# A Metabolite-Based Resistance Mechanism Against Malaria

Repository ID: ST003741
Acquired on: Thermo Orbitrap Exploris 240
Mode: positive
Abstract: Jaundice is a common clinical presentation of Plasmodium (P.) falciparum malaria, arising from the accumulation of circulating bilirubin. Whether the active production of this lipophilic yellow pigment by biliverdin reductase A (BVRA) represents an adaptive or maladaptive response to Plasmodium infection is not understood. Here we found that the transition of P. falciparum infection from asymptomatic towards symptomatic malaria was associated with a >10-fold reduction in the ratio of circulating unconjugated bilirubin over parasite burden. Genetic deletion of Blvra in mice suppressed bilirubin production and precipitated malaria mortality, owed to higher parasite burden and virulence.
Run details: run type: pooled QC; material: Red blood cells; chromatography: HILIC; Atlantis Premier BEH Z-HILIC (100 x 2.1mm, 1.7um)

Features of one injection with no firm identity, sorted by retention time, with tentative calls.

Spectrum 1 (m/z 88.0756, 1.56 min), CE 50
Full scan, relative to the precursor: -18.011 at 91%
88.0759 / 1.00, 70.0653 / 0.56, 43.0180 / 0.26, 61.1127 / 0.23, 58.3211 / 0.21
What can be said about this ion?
Ion C4H10NO+, likely [M+H]+ of C4H9NO; structure open.
Ranked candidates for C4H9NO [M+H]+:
- 0.12 Dimethylacetamide, CC(=O)N(C)C
- 0.07 3-aminobutan-2-one, CC(=O)C(C)N
- 0.04 pyrrolidin-3-ol, OC1CCNC1
- 0.03 2-(1-Aziridinyl)ethanol, OCCN1CC1
- 0.74 something else
Annotated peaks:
- 43.0180 C2H3O+ (C2H7N lost)
- 70.0653 C4H8N+ (H2O lost)
- 88.0759 precursor

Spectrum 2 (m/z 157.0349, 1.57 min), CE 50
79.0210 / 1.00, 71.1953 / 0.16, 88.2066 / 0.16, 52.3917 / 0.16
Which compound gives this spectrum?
The ion is C4H13O2S2+. A better scan would help confirm this.
Annotated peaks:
- 79.0210 C2H7OS+ (C2H6OS lost)

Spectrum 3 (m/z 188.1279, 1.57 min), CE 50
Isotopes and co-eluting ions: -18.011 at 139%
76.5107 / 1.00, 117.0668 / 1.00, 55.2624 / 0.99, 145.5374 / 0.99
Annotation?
Best ion formula, uncertain: C9H18NO3+. This ion alone may not settle the call. Much of the strong signal is not assigned to this ion.

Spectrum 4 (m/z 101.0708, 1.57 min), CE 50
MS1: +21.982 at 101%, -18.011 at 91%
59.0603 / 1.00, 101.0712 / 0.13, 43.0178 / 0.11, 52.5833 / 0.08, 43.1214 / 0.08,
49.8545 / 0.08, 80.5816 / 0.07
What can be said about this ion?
Ion C4H9N2O+, likely [M+H]+ of C4H8N2O; structure open.
Annotated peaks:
- 43.0178 C2H3O+ (C2H6N2 lost)
- 59.0603 C2H7N2+ (C2H2O lost)
- 101.0712 precursor

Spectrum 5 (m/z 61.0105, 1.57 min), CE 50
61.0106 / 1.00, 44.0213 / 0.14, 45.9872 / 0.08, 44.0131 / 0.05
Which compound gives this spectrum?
Best ion formula, uncertain: C2H5S+. This ion alone may not settle the call.

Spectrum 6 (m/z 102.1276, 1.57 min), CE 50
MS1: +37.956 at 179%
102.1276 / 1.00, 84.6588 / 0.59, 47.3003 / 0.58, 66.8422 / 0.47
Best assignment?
Best ion formula, uncertain: C6H16N+. A better scan would help confirm this. Much of the strong signal is not assigned to this ion.

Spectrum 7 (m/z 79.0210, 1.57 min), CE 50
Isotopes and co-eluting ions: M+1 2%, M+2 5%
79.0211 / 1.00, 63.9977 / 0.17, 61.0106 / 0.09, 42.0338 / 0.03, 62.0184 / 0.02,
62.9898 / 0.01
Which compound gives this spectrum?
[M+H]+ of C2H6OS, probably Dimethyl sulfoxide, C[S+](C)[O-].
Ranked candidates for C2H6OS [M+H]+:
- 0.89 Dimethyl sulfoxide, C[S+](C)[O-]
- 0.11 something else
Annotated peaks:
- 61.0106 C2H5S+ (H2O lost)
- 62.9898 CH3OS+ (CH4 lost)
- 79.0211 precursor

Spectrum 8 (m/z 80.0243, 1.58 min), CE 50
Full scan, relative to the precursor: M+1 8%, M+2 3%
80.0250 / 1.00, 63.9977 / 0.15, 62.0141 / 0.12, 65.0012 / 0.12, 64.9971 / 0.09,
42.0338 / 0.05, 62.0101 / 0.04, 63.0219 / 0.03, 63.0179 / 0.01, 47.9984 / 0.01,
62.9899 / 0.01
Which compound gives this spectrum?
The ion is C2H7OS+. What was isolated is the M+1 isotope of that ion.

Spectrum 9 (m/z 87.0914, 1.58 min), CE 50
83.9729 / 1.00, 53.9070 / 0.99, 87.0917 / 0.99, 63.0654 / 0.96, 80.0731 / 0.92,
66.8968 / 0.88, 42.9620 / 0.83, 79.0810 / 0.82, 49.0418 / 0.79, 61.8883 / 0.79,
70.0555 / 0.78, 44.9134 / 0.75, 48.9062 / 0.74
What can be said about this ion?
Best ion formula, uncertain: C4H11N2+. A better scan would help confirm this. Much of the strong signal is not assigned to this ion.

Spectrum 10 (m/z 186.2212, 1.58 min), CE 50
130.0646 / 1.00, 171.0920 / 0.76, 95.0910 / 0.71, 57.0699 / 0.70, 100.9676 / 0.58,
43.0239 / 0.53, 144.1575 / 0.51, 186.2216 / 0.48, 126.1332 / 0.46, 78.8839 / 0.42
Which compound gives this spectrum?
Best ion formula, uncertain: C12H28N+. Much of the strong signal is not assigned to this ion.

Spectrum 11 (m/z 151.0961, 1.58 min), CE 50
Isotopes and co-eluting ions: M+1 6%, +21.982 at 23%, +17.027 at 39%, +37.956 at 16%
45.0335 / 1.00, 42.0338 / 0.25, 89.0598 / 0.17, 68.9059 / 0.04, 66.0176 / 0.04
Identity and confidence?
Tentatively Triethylene glycol, OCCOCCOCCO (C6H14O4, [M+H]+). Likely class: Organooxygen compounds.
Ranked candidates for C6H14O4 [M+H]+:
- 0.55 Triethylene glycol, OCCOCCOCCO
- 0.45 something else
Annotated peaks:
- 45.0335 C2H5O+
- 89.0598 C4H9O2+ (C2H6O2 lost)

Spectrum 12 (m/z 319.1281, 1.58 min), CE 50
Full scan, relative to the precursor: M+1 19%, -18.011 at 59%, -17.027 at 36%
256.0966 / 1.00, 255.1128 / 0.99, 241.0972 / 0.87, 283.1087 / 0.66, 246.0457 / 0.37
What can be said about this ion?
Best ion formula, uncertain: C16H19N2O5+.
Annotated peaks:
- 241.0972 C14H13N2O2+ (C2H6O3 lost)
- 255.1128 C15H15N2O2+ (CH2O2 + H2O lost)
- 256.0966 C15H14NO3+ (CH5NO2 lost)

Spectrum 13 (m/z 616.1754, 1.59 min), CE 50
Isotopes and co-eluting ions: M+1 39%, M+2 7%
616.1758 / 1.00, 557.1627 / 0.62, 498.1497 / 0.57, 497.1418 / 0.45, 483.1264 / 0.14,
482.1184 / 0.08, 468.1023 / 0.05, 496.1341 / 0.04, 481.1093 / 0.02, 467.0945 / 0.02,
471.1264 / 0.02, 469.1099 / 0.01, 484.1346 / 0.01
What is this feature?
Ranked ion formulas (unconfirmed): C24H36NNaO14P+ 0.35.

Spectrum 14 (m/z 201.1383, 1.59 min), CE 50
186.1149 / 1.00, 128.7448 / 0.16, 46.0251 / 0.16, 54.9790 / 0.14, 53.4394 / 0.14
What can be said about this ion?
Ion C13H17N2+, likely [M+H]+ of C13H16N2; structure open.
Annotated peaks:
- 186.1149 C12H14N2+•

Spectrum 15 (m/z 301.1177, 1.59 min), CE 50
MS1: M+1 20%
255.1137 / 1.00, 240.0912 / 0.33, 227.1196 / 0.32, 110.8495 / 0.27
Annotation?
The ion is C16H17N2O4+.

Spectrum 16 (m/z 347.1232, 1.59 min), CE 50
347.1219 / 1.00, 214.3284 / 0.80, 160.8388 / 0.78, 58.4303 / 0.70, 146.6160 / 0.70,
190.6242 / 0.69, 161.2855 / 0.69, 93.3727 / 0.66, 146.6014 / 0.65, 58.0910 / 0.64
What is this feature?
Best ion formula, uncertain: C17H19N2O6+. A better scan would help confirm this. Much of the strong signal is not assigned to this ion.
